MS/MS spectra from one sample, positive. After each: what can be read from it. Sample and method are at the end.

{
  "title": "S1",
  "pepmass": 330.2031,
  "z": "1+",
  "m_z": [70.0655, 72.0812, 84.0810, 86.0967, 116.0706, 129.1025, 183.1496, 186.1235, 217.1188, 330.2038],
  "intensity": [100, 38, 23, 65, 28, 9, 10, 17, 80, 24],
  "annotation": ["C4H8N+", "C4H10N+", "C5H10N+", "C5H12N+", "C5H10NO2+", "C6H13N2O+", "C10H19N2O+", "C8H16N3O2+", "C9H17N2O4+", "precursor"]
}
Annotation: [M+H]+ of C15H27N3O5; a weak lead is Ile-Pro-Thr, CCC(C)C(N)C(=O)N1CCCC1C(=O)NC(C(=O)O)C(C)O or something close to it. Likely class: Carboxylic acids and derivatives. RT = 73 s.
Structure candidates for C15H27N3O5 [M+H]+, most likely first: Ile-Pro-Thr, CCC(C)C(N)C(=O)N1CCCC1C(=O)NC(C(=O)O)C(C)O, p=0.59; Leu-Pro-Thr, CC(C)CC(N)C(=O)N1CCCC1C(=O)NC(C(=O)O)C(C)O, p=0.12; not listed, p=0.29

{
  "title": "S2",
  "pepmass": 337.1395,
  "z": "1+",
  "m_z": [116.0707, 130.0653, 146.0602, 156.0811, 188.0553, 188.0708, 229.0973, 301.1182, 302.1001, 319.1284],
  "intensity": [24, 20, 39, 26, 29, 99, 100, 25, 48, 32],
  "annotation": ["C5H10NO2+", "C9H8N+", "C9H8NO+", "C11H10N+", "C7H10NO5+", "C11H10NO2+", "C13H13N2O2+", "C16H17N2O4+ (2 H2O lost)", "", "C16H19N2O5+ (H2O lost)"]
}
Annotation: Ion C16H21N2O6+, likely [M+H]+ of C16H20N2O6; structure open. This scan alone may not settle the call. RT = 74 s

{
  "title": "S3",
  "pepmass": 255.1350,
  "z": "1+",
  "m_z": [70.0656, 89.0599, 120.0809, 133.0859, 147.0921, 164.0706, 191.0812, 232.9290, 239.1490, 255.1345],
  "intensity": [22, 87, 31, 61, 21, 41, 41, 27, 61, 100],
  "annotation": ["C4H8N+", "C4H9O2+", "C8H10N+", "C6H13O3+", "C9H11N2+", "C9H10NO2+ (C3H9NO2 lost)", "C10H11N2O2+ (C2H8O2 lost)", "", "", "precursor"]
}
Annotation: Tentative composition C12H19N2O4+. RT = 75 s

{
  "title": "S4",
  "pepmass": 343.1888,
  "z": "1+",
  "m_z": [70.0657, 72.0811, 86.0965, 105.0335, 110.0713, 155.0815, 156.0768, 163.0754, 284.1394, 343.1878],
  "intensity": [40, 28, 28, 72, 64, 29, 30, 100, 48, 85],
  "annotation": ["C4H8N+", "C4H10N+", "C5H12N+", "C7H5O+", "C5H8N3+", "C7H11N2O2+", "C6H10N3O2+", "C10H11O2+", "C16H18N3O2+ (CH5N3 lost)", "precursor"]
}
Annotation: Ion C17H23N6O2+, likely [M+H]+ of C17H22N6O2; structure open. This scan alone may not settle the call. RT = 76 s.
Structure candidates for C17H22N6O2 [M+H]+, most likely first: NC(N)=NCCCC1NC(=O)C(Cc2c[nH]c3ccccc23)NC1=O, p=0.40; not listed, p=0.60

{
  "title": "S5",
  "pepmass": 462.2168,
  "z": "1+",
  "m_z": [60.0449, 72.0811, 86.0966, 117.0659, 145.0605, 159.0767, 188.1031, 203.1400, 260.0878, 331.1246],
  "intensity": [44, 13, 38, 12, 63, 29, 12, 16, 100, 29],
  "annotation": ["C2H6NO+", "C4H10N+", "C5H12N+", "C4H9N2O2+", "C5H9N2O3+", "C6H11N2O3+", "C7H14N3O3+", "C9H19N2O3+", "C9H14N3O6+", "C12H19N4O7+"]
}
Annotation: Tentative composition C18H32N5O9+. This scan alone may not settle the call. RT = 78 s

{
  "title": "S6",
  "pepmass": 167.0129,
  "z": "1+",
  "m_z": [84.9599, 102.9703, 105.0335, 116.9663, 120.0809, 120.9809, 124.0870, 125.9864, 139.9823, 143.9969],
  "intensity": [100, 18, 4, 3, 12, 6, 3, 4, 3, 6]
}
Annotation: Likely calcium adduct ion: CaC5H7N2O2+. RT = 79 s

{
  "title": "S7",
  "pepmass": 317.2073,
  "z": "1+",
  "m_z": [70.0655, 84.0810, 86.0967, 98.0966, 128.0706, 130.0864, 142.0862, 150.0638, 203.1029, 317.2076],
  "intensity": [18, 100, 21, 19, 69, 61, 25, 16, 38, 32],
  "annotation": ["C4H8N+", "C5H10N+", "C5H12N+", "C6H12N+", "C6H10NO2+", "C6H12NO2+", "C7H12NO2+", "", "C8H15N2O4+", "precursor"]
}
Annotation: Ion C15H29N2O5+, likely [M+H]+ of C15H28N2O5; structure open. RT = 80 s

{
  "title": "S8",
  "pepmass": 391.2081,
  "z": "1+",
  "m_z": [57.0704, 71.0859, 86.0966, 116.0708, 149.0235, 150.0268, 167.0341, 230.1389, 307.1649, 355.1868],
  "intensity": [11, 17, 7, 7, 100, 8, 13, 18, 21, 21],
  "annotation": ["C4H9+", "C5H11+", "C5H12N+", "C5H10NO2+", "C8H5O3+", "", "C8H7O4+", "C11H20NO4+", "C16H23N2O4+ (CH8O4 lost)", "C17H27N2O6+ (2 H2O lost)"]
}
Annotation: Ion C17H31N2O8+, likely [M+H]+ of C17H30N2O8; structure open. This scan alone may not settle the call. RT = 80 s.
Structure candidates for C17H30N2O8 [M+H]+, most likely first: CC(C)CC(NCC(=O)C(O)C(O)C(O)CO)C(=O)N1CCCC1C(=O)O (in silico), p=0.13; not listed, p=0.87

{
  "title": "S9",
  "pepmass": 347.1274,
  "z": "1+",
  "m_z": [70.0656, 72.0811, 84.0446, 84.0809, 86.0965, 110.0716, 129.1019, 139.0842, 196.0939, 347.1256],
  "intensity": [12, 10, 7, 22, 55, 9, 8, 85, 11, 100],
  "annotation": ["C4H8N+", "C4H10N+", "C4H6NO+", "C5H10N+", "C5H12N+", "", "C6H13N2O+", "", "", "precursor"]
}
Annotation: Tentative composition C14H23N2O6S+. Another ion of the same compound would help confirm this. RT = 80 s

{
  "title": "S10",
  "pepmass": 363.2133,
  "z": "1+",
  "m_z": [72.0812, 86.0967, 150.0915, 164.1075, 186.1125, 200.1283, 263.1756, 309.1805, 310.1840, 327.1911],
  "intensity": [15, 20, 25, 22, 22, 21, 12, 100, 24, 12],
  "annotation": ["C4H10N+", "C5H12N+", "C9H12NO+", "C10H14NO+", "C9H16NO3+", "C10H18NO3+", "C15H23N2O2+", "C16H25N2O4+ (3 H2O lost)", "", "C16H27N2O5+ (2 H2O lost)"]
}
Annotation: Ion C16H31N2O7+, likely [M+H]+ of C16H30N2O7; structure open. RT = 81 s

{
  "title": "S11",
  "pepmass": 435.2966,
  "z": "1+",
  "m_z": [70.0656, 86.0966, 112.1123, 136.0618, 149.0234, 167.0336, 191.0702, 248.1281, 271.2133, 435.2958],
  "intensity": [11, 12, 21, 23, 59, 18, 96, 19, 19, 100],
  "annotation": ["C4H8N+", "C5H12N+", "C7H14N+", "", "C8H5O3+", "C8H7O4+", "C11H11O3+", "C14H18NO3+", "C13H27N4O2+", "precursor"]
}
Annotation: Tentative composition C23H39N4O4+. This scan alone may not settle the call. RT = 81 s

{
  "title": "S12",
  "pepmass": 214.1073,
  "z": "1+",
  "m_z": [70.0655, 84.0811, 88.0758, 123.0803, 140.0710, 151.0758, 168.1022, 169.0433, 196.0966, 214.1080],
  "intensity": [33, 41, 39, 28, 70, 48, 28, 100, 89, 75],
  "annotation": ["C4H8N+", "C5H10N+", "C4H10NO+", "C8H11O+ (C2H5NO3 lost)", "C7H10NO2+ (C3H6O2 lost)", "C9H11O2+ (CH5NO2 lost)", "C9H14NO2+ (CH2O2 lost)", "", "C10H14NO3+ (H2O lost)", "precursor"]
}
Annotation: Composition C10H16NO4+; not identified further. RT = 82 s.
Structure candidates for C10H12O4 [M+NH4]+, most likely first: Cantharidin, CC12C(=O)OC(=O)C1(C)C1CCC2O1, p=0.11; not listed, p=0.89

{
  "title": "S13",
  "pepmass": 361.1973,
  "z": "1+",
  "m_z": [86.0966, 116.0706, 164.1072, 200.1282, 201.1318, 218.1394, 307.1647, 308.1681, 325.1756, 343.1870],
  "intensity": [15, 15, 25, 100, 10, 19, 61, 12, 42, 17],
  "annotation": ["C5H12N+", "C5H10NO2+", "C10H14NO+", "C10H18NO3+", "", "C10H20NO4+", "C16H23N2O4+ (3 H2O lost)", "", "C16H25N2O5+ (2 H2O lost)", "C16H27N2O6+ (H2O lost)"]
}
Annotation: Ion C16H29N2O7+, likely [M+H]+ of C16H28N2O7; structure open. Likely class: Carboxylic acids and derivatives. RT = 83 s

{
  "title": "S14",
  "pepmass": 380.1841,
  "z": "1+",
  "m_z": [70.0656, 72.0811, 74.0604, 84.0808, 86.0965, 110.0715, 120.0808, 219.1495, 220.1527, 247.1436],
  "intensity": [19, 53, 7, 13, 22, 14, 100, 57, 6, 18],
  "annotation": ["C4H8N+", "C4H10N+", "C3H8NO+", "C5H10N+", "C5H12N+", "C5H8N3+", "C8H10N+", "C13H19N2O+", "", "C14H19N2O2+"]
}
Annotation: [M+H]+ of C18H25N3O6; a weak lead is Val-Phe-Asp, CC(C)C(N)C(=O)NC(Cc1ccccc1)C(=O)NC(CC(=O)O)C(=O)O or something close to it. RT = 83 s.
Structure candidates for C18H25N3O6 [M+H]+, most likely first: Val-Phe-Asp, CC(C)C(N)C(=O)NC(Cc1ccccc1)C(=O)NC(CC(=O)O)C(=O)O, p=0.62; not listed, p=0.38

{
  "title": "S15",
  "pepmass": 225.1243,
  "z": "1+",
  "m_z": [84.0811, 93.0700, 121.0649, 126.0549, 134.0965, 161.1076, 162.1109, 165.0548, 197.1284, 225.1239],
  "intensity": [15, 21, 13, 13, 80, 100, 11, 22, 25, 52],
  "annotation": ["C5H10N+", "C7H9+", "C8H9O+", "C6H8NO2+ (C5H9NO lost)", "C9H12N+ (C2H5NO3 lost)", "C10H13N2+ (CH2O2 + H2O lost)", "", "C9H9O3+ (C2H8N2 lost)", "C10H17N2O2+ (CO lost)", "precursor"]
}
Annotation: Ion C11H17N2O3+, likely [M+H]+ of C11H16N2O3; structure open. Likely class: Carboxylic acids and derivatives. RT = 83 s.
Structure candidates for C11H16N2O3 [M+H]+, most likely first: 2-amino-6-(2-formylpyrrol-1-yl)hexanoic acid, NC(CCCCn1cccc1C=O)C(=O)O, p=0.20; O=CNC(CCCCn1cccc1)C(=O)O (in silico), p=0.05; not listed, p=0.75

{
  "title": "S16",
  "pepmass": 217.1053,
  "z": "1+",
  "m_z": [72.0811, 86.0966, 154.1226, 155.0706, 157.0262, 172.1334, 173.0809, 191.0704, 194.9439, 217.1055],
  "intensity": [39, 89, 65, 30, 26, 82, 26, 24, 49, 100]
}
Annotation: Tentative composition C9H14N4NaO+. This scan alone may not settle the call. RT = 84 s

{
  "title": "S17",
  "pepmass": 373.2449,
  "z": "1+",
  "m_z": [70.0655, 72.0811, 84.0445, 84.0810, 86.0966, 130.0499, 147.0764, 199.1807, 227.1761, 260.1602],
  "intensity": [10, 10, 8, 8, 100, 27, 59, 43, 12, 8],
  "annotation": ["C4H8N+", "C4H10N+", "C4H6NO+", "C5H10N+", "C5H12N+", "C5H8NO3+", "C5H11N2O3+", "C11H23N2O+", "C12H23N2O2+", "C11H22N3O4+"]
}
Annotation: [M+H]+ of C17H32N4O5; a weak lead is Ile-Ile-Gln, CCC(C)C(N)C(=O)NC(C(=O)NC(CCC(N)=O)C(=O)O)C(C)CC or something close to it. RT = 86 s.
Structure candidates for C17H32N4O5 [M+H]+, most likely first: Ile-Ile-Gln, CCC(C)C(N)C(=O)NC(C(=O)NC(CCC(N)=O)C(=O)O)C(C)CC, p=0.12; Ile-Leu-Gln, CCC(C)C(N)C(=O)NC(CC(C)C)C(=O)NC(CCC(N)=O)C(=O)O, p=0.04; Leu-Leu-Gln, CC(C)CC(N)C(=O)NC(CC(C)C)C(=O)NC(CCC(N)=O)C(=O)O, p=0.03; not listed, p=0.81

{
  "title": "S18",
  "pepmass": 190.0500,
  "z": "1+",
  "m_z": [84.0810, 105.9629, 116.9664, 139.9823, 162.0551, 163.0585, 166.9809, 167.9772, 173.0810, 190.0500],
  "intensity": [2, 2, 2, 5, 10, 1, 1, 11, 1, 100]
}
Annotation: Tentative composition C10H8NO3+. RT = 86 s

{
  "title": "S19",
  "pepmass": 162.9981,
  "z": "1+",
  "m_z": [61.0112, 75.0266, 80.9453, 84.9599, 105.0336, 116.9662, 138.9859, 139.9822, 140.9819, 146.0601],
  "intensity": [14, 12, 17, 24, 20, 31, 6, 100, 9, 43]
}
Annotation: Likely inorganic or metal-containing ion. RT = 86 s

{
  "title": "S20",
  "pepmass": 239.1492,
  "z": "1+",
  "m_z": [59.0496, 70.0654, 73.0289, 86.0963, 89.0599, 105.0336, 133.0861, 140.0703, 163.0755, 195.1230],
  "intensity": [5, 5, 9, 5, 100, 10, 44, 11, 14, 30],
  "annotation": ["C3H7O+", "", "C3H5O2+", "", "C4H9O2+ (piece *CCOCCO)", "C7H5O+", "C6H13O3+ (piece *CCOCCOCCO)", "", "", "C8H19O5+ (C2H4O lost)"]
}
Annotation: [M+H]+ of C10H22O6, probably pentaethylene glycol, OCCOCCOCCOCCOCCO. Likely class: Organooxygen compounds. RT = 87 s.
Structure candidates for C10H22O6 [M+H]+, most likely first: pentaethylene glycol, OCCOCCOCCOCCOCCO, p=0.83; not listed, p=0.17

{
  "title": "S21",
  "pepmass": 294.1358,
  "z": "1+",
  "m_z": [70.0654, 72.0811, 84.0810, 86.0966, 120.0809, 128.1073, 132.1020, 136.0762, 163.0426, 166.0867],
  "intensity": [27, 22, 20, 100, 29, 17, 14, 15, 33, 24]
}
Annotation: Formula candidates: C12H24NO5S+ 0.59. Top candidate: [M+H]+ of C12H23NO5S. If C12H24NO5S+: fragments: 166.0867 C9H12NO2+, 163.0426 C6H11O3S+, 136.0762 C8H10NO+, 132.1020 C6H14NO2+, 128.1073 C7H14NO+, 120.0809 C8H10N+, 86.0966 C5H12N+, 84.0810 C5H10N+, 72.0811 C4H10N+, 70.0654 C4H8N+. RT = 87 s

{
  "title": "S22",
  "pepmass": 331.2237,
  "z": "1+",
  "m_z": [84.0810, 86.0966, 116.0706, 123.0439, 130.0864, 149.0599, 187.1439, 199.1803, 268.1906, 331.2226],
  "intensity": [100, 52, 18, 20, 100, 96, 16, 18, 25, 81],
  "annotation": ["C5H10N+", "C5H12N+", "C5H10NO2+", "C7H7O2+", "C6H12NO2+", "C9H9O2+", "C9H19N2O2+", "C11H23N2O+", "C15H26NO3+ (CH5NO2 lost)", "precursor"]
}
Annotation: Ion C16H31N2O5+, likely [M+H]+ of C16H30N2O5; structure open. RT = 88 s

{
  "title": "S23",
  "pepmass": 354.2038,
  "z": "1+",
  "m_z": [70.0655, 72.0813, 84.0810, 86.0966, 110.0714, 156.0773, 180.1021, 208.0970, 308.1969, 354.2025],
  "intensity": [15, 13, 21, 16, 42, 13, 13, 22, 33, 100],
  "annotation": ["C4H8N+", "C4H10N+", "C5H10N+", "C5H12N+", "C5H8N3+", "C6H10N3O2+", "C10H14NO2+", "C11H14NO3+", "C16H26N3O3+ (CH2O2 lost)", "precursor"]
}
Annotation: Ion C17H28N3O5+, likely [M+H]+ of C17H27N3O5; structure open. RT = 88 s

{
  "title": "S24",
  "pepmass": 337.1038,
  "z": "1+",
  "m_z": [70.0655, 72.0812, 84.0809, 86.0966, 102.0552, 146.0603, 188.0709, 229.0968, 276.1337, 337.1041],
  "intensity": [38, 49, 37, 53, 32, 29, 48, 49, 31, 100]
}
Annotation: Low-mass fragments fit 102.0552 C4H8NO2+, 86.0966 C5H12N+, 84.0809 C5H10N+, 72.0812 C4H10N+, 70.0655 C4H8N+. Formula candidates: C15H17N2O7+ 0.36. RT = 89 s

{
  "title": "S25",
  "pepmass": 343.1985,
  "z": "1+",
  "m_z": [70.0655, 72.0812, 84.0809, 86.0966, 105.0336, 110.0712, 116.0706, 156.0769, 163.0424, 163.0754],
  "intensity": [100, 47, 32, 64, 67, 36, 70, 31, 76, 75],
  "annotation": ["C4H8N+", "C4H10N+", "C5H10N+", "C5H12N+", "C7H5O+", "C5H8N3+", "C5H10NO2+", "C6H10N3O2+", "", "C10H11O2+"]
}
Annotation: Ion C15H27N4O5+, likely [M+H]+ of C15H26N4O5; structure open. This scan alone may not settle the call. RT = 89 s

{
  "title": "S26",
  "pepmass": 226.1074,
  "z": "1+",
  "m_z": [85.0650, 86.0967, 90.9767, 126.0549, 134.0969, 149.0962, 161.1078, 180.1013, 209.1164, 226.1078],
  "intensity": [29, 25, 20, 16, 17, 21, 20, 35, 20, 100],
  "annotation": ["C5H9O+", "C5H12N+", "", "C6H8NO2+", "C9H12N+ (C2H4O4 lost)", "C10H13O+ (CH3NO3 lost)", "", "C10H14NO2+ (CH2O2 lost)", "", "precursor"]
}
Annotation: Tentative composition C11H16NO4+. RT = 89 s

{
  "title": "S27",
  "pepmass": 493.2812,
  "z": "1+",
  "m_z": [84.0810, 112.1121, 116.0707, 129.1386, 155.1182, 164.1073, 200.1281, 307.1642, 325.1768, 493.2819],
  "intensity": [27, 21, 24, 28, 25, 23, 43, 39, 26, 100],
  "annotation": ["C5H10N+", "C7H14N+", "C5H10NO2+", "C7H17N2+", "C8H15N2O+", "C10H14NO+", "C10H18NO3+", "C16H23N2O4+", "C19H23N3O2+•", "precursor"]
}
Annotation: Ion C28H37N4O4+, likely [M+H]+ of C28H36N4O4; structure open. RT = 89 s.
Structure candidates for C28H36N4O4 [M+H]+, most likely first: O=C1C2c3cc(ccc3OC2c2ccc(O)cc2)C2CC(O)=NCCCN1CCCCNCCCN2, p=0.44; O=C1CC2NCCCNCCCCN(CCCN1)C(=O)C=Cc1ccc(O)c(c1)Oc1ccc2cc1, p=0.11; not listed, p=0.45

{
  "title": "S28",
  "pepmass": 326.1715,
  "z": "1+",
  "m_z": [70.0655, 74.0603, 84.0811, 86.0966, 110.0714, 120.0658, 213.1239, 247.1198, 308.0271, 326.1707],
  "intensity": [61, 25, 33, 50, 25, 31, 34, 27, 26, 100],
  "annotation": ["C4H8N+", "C3H8NO+", "C5H10N+", "C5H12N+", "C5H8N3+", "C4H10NO3+", "C10H17N2O3+", "C14H17NO3+•", "", "precursor"]
}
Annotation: Ion C15H24N3O5+, likely [M+H]+ of C15H23N3O5; structure open. This scan alone may not settle the call. RT = 90 s

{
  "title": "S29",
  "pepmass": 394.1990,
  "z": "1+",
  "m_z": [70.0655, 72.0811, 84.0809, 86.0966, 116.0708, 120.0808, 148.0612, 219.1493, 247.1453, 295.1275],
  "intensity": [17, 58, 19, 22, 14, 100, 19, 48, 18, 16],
  "annotation": ["C4H8N+", "C4H10N+", "C5H10N+", "C5H12N+", "C5H10NO2+", "C8H10N+", "C5H10NO4+", "C13H19N2O+", "C14H19N2O2+", "C14H19N2O5+ (C5H9NO lost)"]
}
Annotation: Ion C19H28N3O6+, likely [M+H]+ of C19H27N3O6; structure open. This scan alone may not settle the call. RT = 92 s.
Structure candidates for C19H27N3O6 [M+H]+, most likely first: Val-Phe-Glu, CC(C)C(N)C(=O)NC(Cc1ccccc1)C(=O)NC(CCC(=O)O)C(=O)O, p=0.44; not listed, p=0.56

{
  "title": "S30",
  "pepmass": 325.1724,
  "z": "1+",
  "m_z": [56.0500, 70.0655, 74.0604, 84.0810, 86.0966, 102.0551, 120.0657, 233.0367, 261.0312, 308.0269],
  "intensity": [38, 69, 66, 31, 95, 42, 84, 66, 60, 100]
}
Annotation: Low-mass fragments fit 120.0657 C4H10NO3+, 102.0551 C4H8NO2+, 86.0966 C5H12N+, 84.0810 C5H10N+, 74.0604 C3H8NO+, 70.0655 C4H8N+, 56.0500 C3H6N+. RT = 92 s

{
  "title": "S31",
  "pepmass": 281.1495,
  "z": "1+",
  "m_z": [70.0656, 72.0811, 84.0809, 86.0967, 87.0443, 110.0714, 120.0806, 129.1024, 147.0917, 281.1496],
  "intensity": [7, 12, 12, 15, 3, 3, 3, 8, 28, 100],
  "annotation": ["C4H8N+", "C4H10N+", "C5H10N+", "C5H12N+", "C4H7O2+", "", "C8H10N+", "C6H13N2O+", "C9H11N2+", "precursor"]
}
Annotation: Ion C14H21N2O4+, likely [M+H]+ of C14H20N2O4; structure open. RT = 92 s

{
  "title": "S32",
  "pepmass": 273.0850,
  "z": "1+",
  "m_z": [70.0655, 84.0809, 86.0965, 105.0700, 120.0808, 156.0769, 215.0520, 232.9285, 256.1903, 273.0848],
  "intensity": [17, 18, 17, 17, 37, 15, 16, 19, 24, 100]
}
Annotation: Tentative composition C12H14N2NaO4+. Another ion of the same compound would help confirm this. RT = 93 s

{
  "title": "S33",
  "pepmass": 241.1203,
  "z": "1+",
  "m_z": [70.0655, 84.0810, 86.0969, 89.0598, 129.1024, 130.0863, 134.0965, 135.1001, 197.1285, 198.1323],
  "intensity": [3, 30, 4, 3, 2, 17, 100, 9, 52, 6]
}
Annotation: Low-mass fragments fit 134.0965 C9H12N+, 84.0810 C5H10N+. RT = 93 s

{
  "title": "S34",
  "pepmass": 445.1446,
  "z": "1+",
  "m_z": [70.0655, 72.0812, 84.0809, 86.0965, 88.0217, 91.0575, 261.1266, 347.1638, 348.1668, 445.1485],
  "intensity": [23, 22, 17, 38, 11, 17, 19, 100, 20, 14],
  "annotation": ["C4H8N+", "C4H10N+", "C5H10N+", "C5H12N+", "C3H6NS+", "C4H11S+", "", "C15H27N2O5S+ (H3PO4 lost)", "", ""]
}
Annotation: Tentative composition C15H30N2O9PS+. RT = 93 s

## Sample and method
Organism: Mus musculus
Instrument: Q Exactive
Sample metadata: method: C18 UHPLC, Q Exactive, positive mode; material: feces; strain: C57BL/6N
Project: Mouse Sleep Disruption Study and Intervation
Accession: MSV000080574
